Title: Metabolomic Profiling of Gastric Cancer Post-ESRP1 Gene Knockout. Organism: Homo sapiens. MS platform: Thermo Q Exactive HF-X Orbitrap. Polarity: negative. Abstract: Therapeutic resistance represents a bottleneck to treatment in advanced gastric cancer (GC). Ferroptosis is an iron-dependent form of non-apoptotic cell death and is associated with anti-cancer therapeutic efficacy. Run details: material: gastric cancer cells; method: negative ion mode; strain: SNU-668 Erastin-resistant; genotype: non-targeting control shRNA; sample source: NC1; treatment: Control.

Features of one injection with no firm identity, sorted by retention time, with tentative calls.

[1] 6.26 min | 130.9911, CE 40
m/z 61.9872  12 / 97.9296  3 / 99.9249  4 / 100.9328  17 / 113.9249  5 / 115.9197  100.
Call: Likely inorganic or metal-containing ion.

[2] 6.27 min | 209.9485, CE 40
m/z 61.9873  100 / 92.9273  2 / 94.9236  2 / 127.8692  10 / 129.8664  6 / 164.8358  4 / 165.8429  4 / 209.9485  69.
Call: Likely inorganic or metal-containing ion.

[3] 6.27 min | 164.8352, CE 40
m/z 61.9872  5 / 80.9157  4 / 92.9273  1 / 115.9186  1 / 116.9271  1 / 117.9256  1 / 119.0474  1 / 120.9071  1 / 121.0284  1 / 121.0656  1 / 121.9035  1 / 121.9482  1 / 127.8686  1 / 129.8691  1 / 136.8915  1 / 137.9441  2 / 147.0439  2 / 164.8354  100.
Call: Likely inorganic or metal-containing ion.

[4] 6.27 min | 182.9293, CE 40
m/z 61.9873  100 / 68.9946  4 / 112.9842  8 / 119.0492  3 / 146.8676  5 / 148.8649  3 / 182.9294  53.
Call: Likely inorganic or metal-containing ion.

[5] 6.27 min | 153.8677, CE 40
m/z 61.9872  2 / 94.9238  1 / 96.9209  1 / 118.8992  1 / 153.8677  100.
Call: Likely inorganic or metal-containing ion.

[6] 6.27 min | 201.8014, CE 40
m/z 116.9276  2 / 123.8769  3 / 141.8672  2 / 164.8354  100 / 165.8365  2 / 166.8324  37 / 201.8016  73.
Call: Likely inorganic or metal-containing ion.

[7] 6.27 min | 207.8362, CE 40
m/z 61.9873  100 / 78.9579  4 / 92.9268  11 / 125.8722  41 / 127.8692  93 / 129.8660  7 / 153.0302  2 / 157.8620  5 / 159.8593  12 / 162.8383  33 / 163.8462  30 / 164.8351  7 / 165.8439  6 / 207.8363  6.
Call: Likely inorganic or metal-containing ion.

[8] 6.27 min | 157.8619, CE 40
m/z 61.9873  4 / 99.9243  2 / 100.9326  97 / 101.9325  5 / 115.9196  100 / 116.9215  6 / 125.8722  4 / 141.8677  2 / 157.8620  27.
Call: Likely inorganic or metal-containing ion.

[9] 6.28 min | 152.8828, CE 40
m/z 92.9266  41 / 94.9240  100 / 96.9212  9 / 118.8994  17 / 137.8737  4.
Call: Likely inorganic or metal-containing ion.

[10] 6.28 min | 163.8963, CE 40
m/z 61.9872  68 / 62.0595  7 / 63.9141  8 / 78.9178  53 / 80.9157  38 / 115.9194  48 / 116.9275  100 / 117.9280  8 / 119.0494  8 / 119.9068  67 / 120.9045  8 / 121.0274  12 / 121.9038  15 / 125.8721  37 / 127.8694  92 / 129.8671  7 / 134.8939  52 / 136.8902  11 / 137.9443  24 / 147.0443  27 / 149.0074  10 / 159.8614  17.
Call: Likely inorganic or metal-containing ion.

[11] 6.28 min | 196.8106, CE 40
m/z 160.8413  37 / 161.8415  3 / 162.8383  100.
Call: Likely inorganic or metal-containing ion.

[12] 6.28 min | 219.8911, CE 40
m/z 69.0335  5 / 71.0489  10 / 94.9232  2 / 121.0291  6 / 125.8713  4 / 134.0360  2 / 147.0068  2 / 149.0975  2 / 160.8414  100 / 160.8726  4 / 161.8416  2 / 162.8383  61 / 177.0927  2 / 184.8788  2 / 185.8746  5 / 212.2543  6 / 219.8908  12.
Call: Likely inorganic or metal-containing ion.

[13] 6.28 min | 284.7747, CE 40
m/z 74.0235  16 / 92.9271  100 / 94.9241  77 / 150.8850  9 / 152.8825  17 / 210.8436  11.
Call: Likely inorganic or metal-containing ion.

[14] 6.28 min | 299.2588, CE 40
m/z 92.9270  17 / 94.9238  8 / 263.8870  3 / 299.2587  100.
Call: Ion formula C18H35O3-; adduct and structure open. A better scan would help confirm this.

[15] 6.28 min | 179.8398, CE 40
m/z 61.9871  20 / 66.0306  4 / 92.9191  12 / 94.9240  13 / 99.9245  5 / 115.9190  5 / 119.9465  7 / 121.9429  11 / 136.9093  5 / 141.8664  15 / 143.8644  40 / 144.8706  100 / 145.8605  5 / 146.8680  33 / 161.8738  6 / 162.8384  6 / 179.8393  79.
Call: Likely inorganic or metal-containing ion.

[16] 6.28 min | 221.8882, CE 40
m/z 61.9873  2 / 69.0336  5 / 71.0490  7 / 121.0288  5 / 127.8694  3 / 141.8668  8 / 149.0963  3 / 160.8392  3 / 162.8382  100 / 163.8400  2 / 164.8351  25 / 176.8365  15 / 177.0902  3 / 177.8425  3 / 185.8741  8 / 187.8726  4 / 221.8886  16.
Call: Likely inorganic or metal-containing ion.

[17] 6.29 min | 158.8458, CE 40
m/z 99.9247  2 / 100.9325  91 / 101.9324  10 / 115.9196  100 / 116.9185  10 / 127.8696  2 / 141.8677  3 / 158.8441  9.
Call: Likely inorganic or metal-containing ion. The spectrum may be mixed.

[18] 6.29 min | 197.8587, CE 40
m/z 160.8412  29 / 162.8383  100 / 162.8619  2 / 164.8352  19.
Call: Likely inorganic or metal-containing ion. The spectrum may be mixed.

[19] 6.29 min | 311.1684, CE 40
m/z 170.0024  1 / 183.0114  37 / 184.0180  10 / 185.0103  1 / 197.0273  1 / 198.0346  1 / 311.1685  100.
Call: Candidate ion formulas, none certain: C17H27O3S- 0.81. The first would be C17H28O3S as [M-H]-. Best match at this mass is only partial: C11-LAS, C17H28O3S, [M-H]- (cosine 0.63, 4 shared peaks).

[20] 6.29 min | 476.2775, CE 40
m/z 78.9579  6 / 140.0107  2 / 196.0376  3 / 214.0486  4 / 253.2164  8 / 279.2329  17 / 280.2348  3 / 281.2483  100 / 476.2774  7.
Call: Ion formula C23H43NO7P-; adduct and structure open. A better scan would help confirm this.

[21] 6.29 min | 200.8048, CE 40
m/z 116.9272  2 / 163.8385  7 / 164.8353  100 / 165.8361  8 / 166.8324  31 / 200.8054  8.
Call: Likely inorganic or metal-containing ion.

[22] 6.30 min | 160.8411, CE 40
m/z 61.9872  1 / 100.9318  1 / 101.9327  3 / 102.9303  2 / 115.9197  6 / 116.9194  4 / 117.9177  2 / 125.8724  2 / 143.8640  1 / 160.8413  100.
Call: Likely inorganic or metal-containing ion.
